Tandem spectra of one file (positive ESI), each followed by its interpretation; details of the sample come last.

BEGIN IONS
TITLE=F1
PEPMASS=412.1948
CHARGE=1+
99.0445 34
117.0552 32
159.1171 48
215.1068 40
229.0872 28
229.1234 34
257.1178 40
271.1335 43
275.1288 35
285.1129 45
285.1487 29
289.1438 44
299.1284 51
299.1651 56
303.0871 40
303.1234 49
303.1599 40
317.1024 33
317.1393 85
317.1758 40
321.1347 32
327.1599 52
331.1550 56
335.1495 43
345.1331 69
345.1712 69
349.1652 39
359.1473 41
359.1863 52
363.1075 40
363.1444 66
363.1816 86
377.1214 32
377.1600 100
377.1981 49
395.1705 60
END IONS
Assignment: Ion C20H30NO8+, likely [M+NH4]+ of C20H26O8; structure open. This scan alone may not settle the call. Confidence 0.74. Retention time: 4.2 min.
Peak assignments: 395.1705 = C20H27O8+ loss of NH3; 377.1600 = C20H25O7+ loss of H2O + NH3; 363.1444 = C19H23O7+ loss of CH7NO; 349.1652 = C19H25O6+ loss of CH5NO2; 345.1331 = C19H21O6+ loss of CH9NO2; 335.1495 = C18H23O6+ loss of C2H7NO2; 331.1550 = C19H23O5+ loss of CH7NO3; 321.1347 = C17H21O6+ loss of C3H9NO2; 317.1758 = C19H25O4+ loss of CH5NO4; 317.1393 = C18H21O5+ loss of C2H9NO3; 317.1024 = C17H17O6+ loss of C3H13NO2; 303.1599 = C18H23O4+; 303.1234 = C17H19O5+; 299.1651 = C19H23O3+; 299.1284 = C18H19O4+; 289.1438 = C17H21O4+; 285.1487 = C18H21O3+; 285.1129 = C17H17O4+; 275.1288 = C16H19O4+; 271.1335 = C17H19O3+; 229.1234 = C15H17O2+; 215.1068 = C14H15O2+; 159.1171 = C12H15+; 117.0552 = C5H9O3+; 99.0445 = C5H7O2+

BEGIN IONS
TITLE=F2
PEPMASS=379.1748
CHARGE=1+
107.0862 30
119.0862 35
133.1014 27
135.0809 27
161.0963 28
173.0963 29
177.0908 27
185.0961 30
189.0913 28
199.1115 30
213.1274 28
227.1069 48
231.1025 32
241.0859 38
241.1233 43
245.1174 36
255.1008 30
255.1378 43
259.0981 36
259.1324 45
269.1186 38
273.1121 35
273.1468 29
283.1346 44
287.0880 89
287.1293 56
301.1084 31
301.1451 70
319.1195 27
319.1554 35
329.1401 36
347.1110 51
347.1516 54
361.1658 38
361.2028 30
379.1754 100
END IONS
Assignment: Ion C20H27O7+, likely [M+H]+ of C20H26O7; structure open. Confidence 0.90. Retention time: 4.3 min.
Peak assignments: 379.1754 = C20H27O7+ (precursor); 361.1658 = C20H25O6+ loss of H2O; 347.1516 = C19H23O6+ loss of CH4O; 329.1401 = C19H21O5+ loss of CH6O2; 319.1554 = C18H23O5+ loss of C2H4O2; 319.1195 = C17H19O6+ loss of C3H8O; 301.1451 = C18H21O4+ loss of C2H6O3; 301.1084 = C17H17O5+ loss of C3H10O2; 287.1293 = C17H19O4+ loss of C3H8O3; 283.1346 = C18H19O3+ loss of C2H8O4; 273.1121 = C16H17O4+; 269.1186 = C17H17O3+; 259.0981 = C15H15O4+; 255.1378 = C17H19O2+; 245.1174 = C15H17O3+; 241.1233 = C16H17O2+; 231.1025 = C14H15O3+; 227.1069 = C15H15O2+; 213.1274 = C15H17O+; 189.0913 = C12H13O2+; 185.0961 = C13H13O+; 177.0908 = C11H13O2+; 173.0963 = C12H13O+; 161.0963 = C11H13O+; 135.0809 = C9H11O+; 133.1014 = C10H13+; 119.0862 = C9H11+; 107.0862 = C8H11+

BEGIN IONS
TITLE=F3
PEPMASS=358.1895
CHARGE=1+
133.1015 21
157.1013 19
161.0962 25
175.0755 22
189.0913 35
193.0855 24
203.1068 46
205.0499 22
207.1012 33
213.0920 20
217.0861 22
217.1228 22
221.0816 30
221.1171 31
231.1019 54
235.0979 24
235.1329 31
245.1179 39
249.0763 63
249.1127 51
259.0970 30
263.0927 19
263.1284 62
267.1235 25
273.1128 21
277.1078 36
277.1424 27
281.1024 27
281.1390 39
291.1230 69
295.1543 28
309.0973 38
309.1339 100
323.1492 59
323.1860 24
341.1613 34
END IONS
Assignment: Fragments with one fitting formula: 157.1013 C12H13+, 133.1015 C10H13+. Formula: undetermined. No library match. Retention time: 4.3 min.

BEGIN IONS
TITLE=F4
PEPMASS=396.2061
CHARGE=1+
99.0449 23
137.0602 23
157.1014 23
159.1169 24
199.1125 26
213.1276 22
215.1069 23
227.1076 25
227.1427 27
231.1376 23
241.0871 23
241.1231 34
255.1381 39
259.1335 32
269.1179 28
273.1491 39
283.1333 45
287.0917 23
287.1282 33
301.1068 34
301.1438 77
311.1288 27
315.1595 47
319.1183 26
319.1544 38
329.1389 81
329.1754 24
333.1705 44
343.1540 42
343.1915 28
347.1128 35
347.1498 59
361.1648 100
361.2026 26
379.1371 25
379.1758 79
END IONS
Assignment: Fragments with one fitting formula: 159.1169 C12H15+, 157.1014 C12H13+, 99.0449 C5H7O2+. Formula: undetermined. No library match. Retention time: 4.4 min.

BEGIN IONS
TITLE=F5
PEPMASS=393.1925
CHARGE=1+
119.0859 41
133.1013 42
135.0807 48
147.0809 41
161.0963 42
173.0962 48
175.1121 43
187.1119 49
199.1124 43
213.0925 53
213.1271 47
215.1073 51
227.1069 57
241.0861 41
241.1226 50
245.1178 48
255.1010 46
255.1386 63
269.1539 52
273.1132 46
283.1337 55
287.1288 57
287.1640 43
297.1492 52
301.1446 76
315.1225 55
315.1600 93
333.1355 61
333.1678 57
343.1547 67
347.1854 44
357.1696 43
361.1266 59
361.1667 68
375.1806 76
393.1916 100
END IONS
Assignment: Ion C21H29O7+, likely [M+H]+ of C21H28O7; structure open. Confidence 0.85. Retention time: 4.4 min.
Peak assignments: 393.1916 = C21H29O7+ (precursor); 375.1806 = C21H27O6+ loss of H2O; 361.1667 = C20H25O6+ loss of CH4O; 357.1696 = C21H25O5+ loss of 2 H2O; 347.1854 = C20H27O5+ loss of CH2O2; 343.1547 = C20H23O5+ loss of CH6O2; 333.1355 = C18H21O6+ loss of C3H8O; 315.1600 = C19H23O4+ loss of C2H6O3; 315.1225 = C18H19O5+ loss of C3H10O2; 301.1446 = C18H21O4+ loss of C3H8O3; 297.1492 = C19H21O3+ loss of C2H8O4; 287.1640 = C18H23O3+; 287.1288 = C17H19O4+; 283.1337 = C18H19O3+; 273.1132 = C16H17O4+; 269.1539 = C18H21O2+; 255.1386 = C17H19O2+; 245.1178 = C15H17O3+; 241.1226 = C16H17O2+; 227.1069 = C15H15O2+; 215.1073 = C14H15O2+; 213.0925 = C14H13O2+; 199.1124 = C14H15O+; 187.1119 = C13H15O+; 175.1121 = C12H15O+; 173.0962 = C12H13O+; 161.0963 = C11H13O+; 147.0809 = C10H11O+; 135.0807 = C9H11O+; 133.1013 = C10H13+; 119.0859 = C9H11+

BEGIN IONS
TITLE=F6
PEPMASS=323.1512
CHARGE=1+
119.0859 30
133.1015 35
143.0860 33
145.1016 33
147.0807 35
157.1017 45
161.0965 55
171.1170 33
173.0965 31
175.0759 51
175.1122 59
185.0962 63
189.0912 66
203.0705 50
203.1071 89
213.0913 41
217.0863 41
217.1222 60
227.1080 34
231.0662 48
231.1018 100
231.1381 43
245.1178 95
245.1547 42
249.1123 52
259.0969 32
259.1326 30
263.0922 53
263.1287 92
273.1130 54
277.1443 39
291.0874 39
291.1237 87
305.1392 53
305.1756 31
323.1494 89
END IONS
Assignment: Ion C17H23O6+, likely [M+H]+ of C17H22O6; structure open. Confidence 0.86. Retention time: 4.4 min.
Peak assignments: 323.1494 = C17H23O6+ (precursor); 305.1392 = C17H21O5+ loss of H2O; 291.1237 = C16H19O5+ loss of CH4O; 277.1443 = C16H21O4+ loss of CH2O2; 273.1130 = C16H17O4+ loss of CH6O2; 263.1287 = C15H19O4+ loss of C2H4O2; 263.0922 = C14H15O5+ loss of C3H8O; 259.1326 = C16H19O3+ loss of CH2O2 + H2O; 259.0969 = C15H15O4+ loss of C2H8O2; 249.1123 = C14H17O4+ loss of C3H6O2; 245.1547 = C16H21O2+ loss of CH2O4; 245.1178 = C15H17O3+ loss of C2H6O3; 231.1381 = C15H19O2+ loss of C2H4O4; 231.1018 = C14H15O3+ loss of C3H8O3; 227.1080 = C15H15O2+ loss of C2H8O4; 217.1222 = C14H17O2+; 217.0863 = C13H13O3+; 213.0913 = C14H13O2+; 203.1071 = C13H15O2+; 203.0705 = C12H11O3+; 189.0912 = C12H13O2+; 185.0962 = C13H13O+; 175.1122 = C12H15O+; 175.0759 = C11H11O2+; 173.0965 = C12H13O+; 171.1170 = C13H15+; 161.0965 = C11H13O+; 157.1017 = C12H13+; 147.0807 = C10H11O+; 145.1016 = C11H13+; 143.0860 = C11H11+; 133.1015 = C10H13+; 119.0859 = C9H11+

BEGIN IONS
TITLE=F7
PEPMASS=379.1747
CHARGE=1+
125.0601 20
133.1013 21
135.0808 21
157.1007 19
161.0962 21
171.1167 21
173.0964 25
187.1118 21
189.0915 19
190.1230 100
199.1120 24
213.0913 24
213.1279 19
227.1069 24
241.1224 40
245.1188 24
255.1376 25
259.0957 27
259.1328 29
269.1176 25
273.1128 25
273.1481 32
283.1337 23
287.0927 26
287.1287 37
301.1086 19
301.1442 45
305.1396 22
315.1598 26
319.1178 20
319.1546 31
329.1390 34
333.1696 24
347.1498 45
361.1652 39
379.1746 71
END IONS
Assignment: Ion C20H27O7+, likely [M+H]+ of C20H26O7; structure open. Confidence 0.92. Retention time: 4.4 min.
Peak assignments: 379.1746 = C20H27O7+ (precursor); 361.1652 = C20H25O6+ loss of H2O; 347.1498 = C19H23O6+ loss of CH4O; 333.1696 = C19H25O5+ loss of CH2O2; 329.1390 = C19H21O5+ loss of CH6O2; 319.1546 = C18H23O5+ loss of C2H4O2; 319.1178 = C17H19O6+ loss of C3H8O; 315.1598 = C19H23O4+ loss of CH2O2 + H2O; 305.1396 = C17H21O5+ loss of C3H6O2; 301.1442 = C18H21O4+ loss of C2H6O3; 301.1086 = C17H17O5+ loss of C3H10O2; 287.1287 = C17H19O4+ loss of C3H8O3; 283.1337 = C18H19O3+ loss of C2H8O4; 273.1128 = C16H17O4+; 269.1176 = C17H17O3+; 259.1328 = C16H19O3+; 245.1188 = C15H17O3+; 241.1224 = C16H17O2+; 227.1069 = C15H15O2+; 213.1279 = C15H17O+; 213.0913 = C14H13O2+; 199.1120 = C14H15O+; 189.0915 = C12H13O2+; 187.1118 = C13H15O+; 173.0964 = C12H13O+; 171.1167 = C13H15+; 161.0962 = C11H13O+; 135.0808 = C9H11O+; 133.1013 = C10H13+; 125.0601 = C7H9O2+

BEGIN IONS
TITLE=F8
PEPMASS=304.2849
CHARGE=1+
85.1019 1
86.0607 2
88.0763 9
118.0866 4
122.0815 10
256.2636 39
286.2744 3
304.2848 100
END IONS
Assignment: [M+H]+ of C17H37NO3; a weak lead is N,N-bis(2-hydroxyethyl)tridecan-1-amine oxide, CCCCCCCCCCCCC[N+]([O-])(CCO)CCO or something close to it. Confidence 0.67. Retention time: 4.5 min.
Peak assignments: 304.2848 = C17H38NO3+ (precursor); 286.2744 = C17H36NO2+ loss of H2O; 256.2636 = C16H34NO+ loss of CH4O2; 122.0815 = C4H12NO3+; 118.0866 = C5H12NO2+; 88.0763 = C4H10NO+
Ranked candidates for C17H37NO3 [M+H]+: N,N-bis(2-hydroxyethyl)tridecan-1-amine oxide, CCCCCCCCCCCCC[N+]([O-])(CCO)CCO: 0.67; not listed: 0.33

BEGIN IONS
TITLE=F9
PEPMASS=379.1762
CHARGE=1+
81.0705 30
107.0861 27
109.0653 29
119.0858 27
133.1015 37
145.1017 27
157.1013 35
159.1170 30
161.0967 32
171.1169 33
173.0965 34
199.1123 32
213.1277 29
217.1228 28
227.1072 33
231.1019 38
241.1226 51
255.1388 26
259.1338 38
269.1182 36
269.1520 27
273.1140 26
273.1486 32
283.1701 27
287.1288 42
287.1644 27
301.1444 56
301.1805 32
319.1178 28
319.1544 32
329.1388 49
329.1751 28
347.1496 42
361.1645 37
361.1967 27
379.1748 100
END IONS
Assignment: Ion C20H27O7+, likely [M+H]+ of C20H26O7; structure open. Confidence 0.73. Retention time: 4.5 min.
Peak assignments: 379.1748 = C20H27O7+ (precursor); 361.1645 = C20H25O6+ loss of H2O; 347.1496 = C19H23O6+ loss of CH4O; 329.1388 = C19H21O5+ loss of CH6O2; 319.1544 = C18H23O5+ loss of C2H4O2; 319.1178 = C17H19O6+ loss of C3H8O; 301.1805 = C19H25O3+ loss of CH2O4; 301.1444 = C18H21O4+ loss of C2H6O3; 287.1644 = C18H23O3+ loss of C2H4O4; 287.1288 = C17H19O4+ loss of C3H8O3; 283.1701 = C19H23O2+ loss of CH4O5; 273.1486 = C17H21O3+; 273.1140 = C16H17O4+; 269.1182 = C17H17O3+; 259.1338 = C16H19O3+; 255.1388 = C17H19O2+; 241.1226 = C16H17O2+; 231.1019 = C14H15O3+; 227.1072 = C15H15O2+; 217.1228 = C14H17O2+; 213.1277 = C15H17O+; 199.1123 = C14H15O+; 173.0965 = C12H13O+; 171.1169 = C13H15+; 161.0967 = C11H13O+; 159.1170 = C12H15+; 157.1013 = C12H13+; 145.1017 = C11H13+; 133.1015 = C10H13+; 119.0858 = C9H11+; 109.0653 = C7H9O+; 107.0861 = C8H11+; 81.0705 = C6H9+

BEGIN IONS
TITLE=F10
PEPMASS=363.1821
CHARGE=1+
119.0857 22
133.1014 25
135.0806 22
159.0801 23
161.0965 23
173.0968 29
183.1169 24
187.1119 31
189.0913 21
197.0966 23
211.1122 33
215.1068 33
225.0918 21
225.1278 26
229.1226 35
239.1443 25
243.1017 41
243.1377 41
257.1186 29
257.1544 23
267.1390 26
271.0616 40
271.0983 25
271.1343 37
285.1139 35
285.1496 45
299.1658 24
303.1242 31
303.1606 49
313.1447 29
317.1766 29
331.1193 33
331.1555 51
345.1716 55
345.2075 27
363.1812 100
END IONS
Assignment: Ion C20H27O6+, likely [M+H]+ of C20H26O6; structure open. Confidence 0.88. Retention time: 4.6 min.
Peak assignments: 363.1812 = C20H27O6+ (precursor); 345.1716 = C20H25O5+ loss of H2O; 331.1555 = C19H23O5+ loss of CH4O; 317.1766 = C19H25O4+ loss of CH2O2; 313.1447 = C19H21O4+ loss of CH6O2; 303.1606 = C18H23O4+ loss of C2H4O2; 303.1242 = C17H19O5+ loss of C3H8O; 299.1658 = C19H23O3+ loss of CH2O2 + H2O; 285.1496 = C18H21O3+ loss of C2H6O3; 285.1139 = C17H17O4+ loss of C3H10O2; 271.1343 = C17H19O3+ loss of C3H8O3; 267.1390 = C18H19O2+ loss of C2H8O4; 257.1544 = C17H21O2+; 257.1186 = C16H17O3+; 243.1377 = C16H19O2+; 243.1017 = C15H15O3+; 239.1443 = C17H19O+; 229.1226 = C15H17O2+; 225.1278 = C16H17O+; 215.1068 = C14H15O2+; 211.1122 = C15H15O+; 197.0966 = C14H13O+; 189.0913 = C12H13O2+; 187.1119 = C13H15O+; 183.1169 = C14H15+; 173.0968 = C12H13O+; 161.0965 = C11H13O+; 159.0801 = C11H11O+; 135.0806 = C9H11O+; 133.1014 = C10H13+; 119.0857 = C9H11+

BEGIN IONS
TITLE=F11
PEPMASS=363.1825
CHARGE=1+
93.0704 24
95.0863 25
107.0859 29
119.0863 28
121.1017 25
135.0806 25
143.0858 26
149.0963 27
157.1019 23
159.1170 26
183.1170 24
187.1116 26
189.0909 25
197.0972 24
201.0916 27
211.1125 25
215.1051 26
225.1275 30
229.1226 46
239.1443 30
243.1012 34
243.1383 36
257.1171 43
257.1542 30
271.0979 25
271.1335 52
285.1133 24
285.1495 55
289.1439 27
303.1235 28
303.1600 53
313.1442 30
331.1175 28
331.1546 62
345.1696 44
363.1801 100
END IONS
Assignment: Ion C20H27O6+, likely [M+H]+ of C20H26O6; structure open. Confidence 0.87. Retention time: 4.7 min.
Peak assignments: 363.1801 = C20H27O6+ (precursor); 345.1696 = C20H25O5+ loss of H2O; 331.1546 = C19H23O5+ loss of CH4O; 313.1442 = C19H21O4+ loss of CH6O2; 303.1600 = C18H23O4+ loss of C2H4O2; 303.1235 = C17H19O5+ loss of C3H8O; 289.1439 = C17H21O4+ loss of C3H6O2; 285.1495 = C18H21O3+ loss of C2H6O3; 285.1133 = C17H17O4+ loss of C3H10O2; 271.1335 = C17H19O3+ loss of C3H8O3; 257.1542 = C17H21O2+; 257.1171 = C16H17O3+; 243.1383 = C16H19O2+; 239.1443 = C17H19O+; 229.1226 = C15H17O2+; 225.1275 = C16H17O+; 211.1125 = C15H15O+; 201.0916 = C13H13O2+; 197.0972 = C14H13O+; 189.0909 = C12H13O2+; 187.1116 = C13H15O+; 183.1170 = C14H15+; 159.1170 = C12H15+; 157.1019 = C12H13+; 149.0963 = C10H13O+; 143.0858 = C11H11+; 135.0806 = C9H11O+; 121.1017 = C9H13+; 119.0863 = C9H11+; 107.0859 = C8H11+; 95.0863 = C7H11+; 93.0704 = C7H9+

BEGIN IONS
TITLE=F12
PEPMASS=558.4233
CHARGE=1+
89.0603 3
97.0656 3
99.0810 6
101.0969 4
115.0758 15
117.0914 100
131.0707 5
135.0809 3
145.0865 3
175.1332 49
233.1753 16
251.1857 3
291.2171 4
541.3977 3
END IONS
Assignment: [M+NH4]+ of C27H56O10; best candidate, uncertain: PPG (9), CC(O)COC(C)COC(C)COC(C)COC(C)COC(C)COC(C)COC(C)COC(C)CO. Confidence 0.55. Retention time: 4.7 min.
Peak assignments: 233.1753 = C12H25O4+; 175.1332 = C9H19O3+; 131.0707 = C6H11O3+; 117.0914 = C6H13O2+; 115.0758 = C6H11O2+; 101.0969 = C6H13O+; 99.0810 = C6H11O+
Ranked candidates for C27H56O10 [M+NH4]+: PPG (9), CC(O)COC(C)COC(C)COC(C)COC(C)COC(C)COC(C)COC(C)COC(C)CO: 0.55; not listed: 0.45

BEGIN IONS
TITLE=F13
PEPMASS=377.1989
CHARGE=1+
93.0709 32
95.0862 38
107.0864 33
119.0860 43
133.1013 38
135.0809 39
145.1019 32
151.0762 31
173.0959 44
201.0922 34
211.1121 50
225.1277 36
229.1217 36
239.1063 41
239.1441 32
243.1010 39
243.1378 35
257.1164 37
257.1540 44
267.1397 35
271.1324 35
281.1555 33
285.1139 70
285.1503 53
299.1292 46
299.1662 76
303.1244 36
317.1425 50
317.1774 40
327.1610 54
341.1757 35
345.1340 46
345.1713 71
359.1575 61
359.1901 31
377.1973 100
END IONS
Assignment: Ion formula probably C21H29O6+. Confidence 0.80. Retention time: 4.8 min.
Peak assignments: 377.1973 = C21H29O6+ (precursor); 345.1713 = C20H25O5+ loss of CH4O; 341.1757 = C21H25O4+ loss of 2 H2O; 327.1610 = C20H23O4+ loss of CH6O2; 317.1774 = C19H25O4+ loss of C2H4O2; 303.1244 = C17H19O5+ loss of C4H10O; 299.1662 = C19H23O3+ loss of C2H6O3; 299.1292 = C18H19O4+ loss of C3H10O2; 285.1503 = C18H21O3+ loss of C3H8O3; 281.1555 = C19H21O2+ loss of C2H8O4; 267.1397 = C18H19O2+; 257.1540 = C17H21O2+; 243.1378 = C16H19O2+; 239.1441 = C17H19O+; 225.1277 = C16H17O+; 211.1121 = C15H15O+; 201.0922 = C13H13O2+; 173.0959 = C12H13O+; 151.0762 = C9H11O2+; 145.1019 = C11H13+; 135.0809 = C9H11O+; 133.1013 = C10H13+; 119.0860 = C9H11+; 107.0864 = C8H11+; 95.0862 = C7H11+; 93.0709 = C7H9+

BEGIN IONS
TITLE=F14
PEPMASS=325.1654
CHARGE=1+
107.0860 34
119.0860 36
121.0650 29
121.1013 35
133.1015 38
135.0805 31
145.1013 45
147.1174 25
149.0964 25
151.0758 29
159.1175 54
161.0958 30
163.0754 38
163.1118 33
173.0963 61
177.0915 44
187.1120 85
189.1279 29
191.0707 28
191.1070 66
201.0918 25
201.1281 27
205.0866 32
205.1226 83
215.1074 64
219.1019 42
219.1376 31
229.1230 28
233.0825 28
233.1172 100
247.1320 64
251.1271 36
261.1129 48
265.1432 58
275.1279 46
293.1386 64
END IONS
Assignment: Ion C17H25O6+, likely [M+H]+ of C17H24O6; structure open. Confidence 0.89. Retention time: 4.8 min.
Peak assignments: 293.1386 = C16H21O5+ loss of CH4O; 275.1279 = C16H19O4+ loss of CH6O2; 265.1432 = C15H21O4+ loss of C2H4O2; 261.1129 = C15H17O4+ loss of C2H8O2; 233.1172 = C14H17O3+ loss of C3H8O3; 229.1230 = C15H17O2+ loss of C2H8O4; 219.1019 = C13H15O3+; 215.1074 = C14H15O2+; 205.1226 = C13H17O2+; 205.0866 = C12H13O3+; 201.1281 = C14H17O+; 191.1070 = C12H15O2+; 191.0707 = C11H11O3+; 189.1279 = C13H17O+; 187.1120 = C13H15O+; 177.0915 = C11H13O2+; 173.0963 = C12H13O+; 163.1118 = C11H15O+; 163.0754 = C10H11O2+; 161.0958 = C11H13O+; 159.1175 = C12H15+; 151.0758 = C9H11O2+; 149.0964 = C10H13O+; 147.1174 = C11H15+; 145.1013 = C11H13+; 135.0805 = C9H11O+; 133.1015 = C10H13+; 121.1013 = C9H13+; 121.0650 = C8H9O+; 119.0860 = C9H11+; 107.0860 = C8H11+

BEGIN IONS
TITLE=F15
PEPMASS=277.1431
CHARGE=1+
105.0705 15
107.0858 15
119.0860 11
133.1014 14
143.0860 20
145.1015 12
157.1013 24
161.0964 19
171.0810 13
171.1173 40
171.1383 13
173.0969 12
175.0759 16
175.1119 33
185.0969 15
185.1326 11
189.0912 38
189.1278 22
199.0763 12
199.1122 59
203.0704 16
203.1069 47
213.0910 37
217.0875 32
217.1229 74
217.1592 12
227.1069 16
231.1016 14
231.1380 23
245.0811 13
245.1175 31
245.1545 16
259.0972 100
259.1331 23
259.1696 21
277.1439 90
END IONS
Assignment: Composition C16H21O4+; not identified further. Confidence 1.00. Retention time: 4.9 min.
Peak assignments: 277.1439 = C16H21O4+ (precursor); 259.1331 = C16H19O3+ loss of H2O; 245.1175 = C15H17O3+ loss of CH4O; 231.1380 = C15H19O2+ loss of CH2O2; 231.1016 = C14H15O3+ loss of C2H6O; 227.1069 = C15H15O2+ loss of CH6O2; 217.1229 = C14H17O2+ loss of C2H4O2; 217.0875 = C13H13O3+ loss of C3H8O; 213.0910 = C14H13O2+ loss of C2H8O2; 203.1069 = C13H15O2+ loss of C3H6O2; 203.0704 = C12H11O3+ loss of C4H10O; 199.1122 = C14H15O+ loss of C2H6O3; 199.0763 = C13H11O2+ loss of C3H10O2; 189.1278 = C13H17O+ loss of C3H4O3; 189.0912 = C12H13O2+ loss of C4H8O2; 185.1326 = C14H17+ loss of C2H4O4; 185.0969 = C13H13O+ loss of C3H8O3; 175.1119 = C12H15O+; 175.0759 = C11H11O2+; 173.0969 = C12H13O+; 171.1173 = C13H15+; 171.0810 = C12H11O+; 161.0964 = C11H13O+; 157.1013 = C12H13+; 145.1015 = C11H13+; 143.0860 = C11H11+; 133.1014 = C10H13+; 119.0860 = C9H11+; 107.0858 = C8H11+; 105.0705 = C8H9+

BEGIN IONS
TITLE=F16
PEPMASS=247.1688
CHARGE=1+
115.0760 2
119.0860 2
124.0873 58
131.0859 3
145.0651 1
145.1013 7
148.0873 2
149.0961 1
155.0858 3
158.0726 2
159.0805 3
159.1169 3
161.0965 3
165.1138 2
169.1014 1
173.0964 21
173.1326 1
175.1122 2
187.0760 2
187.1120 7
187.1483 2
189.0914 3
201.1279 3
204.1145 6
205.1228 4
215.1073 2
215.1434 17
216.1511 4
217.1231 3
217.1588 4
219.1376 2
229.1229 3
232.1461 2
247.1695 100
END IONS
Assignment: Composition C16H23O2+; not identified further. Retention time: 4.9 min.

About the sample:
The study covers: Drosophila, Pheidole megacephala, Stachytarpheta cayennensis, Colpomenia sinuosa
Instrument: Q Exactive
Method: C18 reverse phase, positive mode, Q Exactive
Material: seawater dissolved organic matter
Extract: methanol (100%)
Latitude and longitude as deposited: 21.63 N, 158.05 W
Dataset: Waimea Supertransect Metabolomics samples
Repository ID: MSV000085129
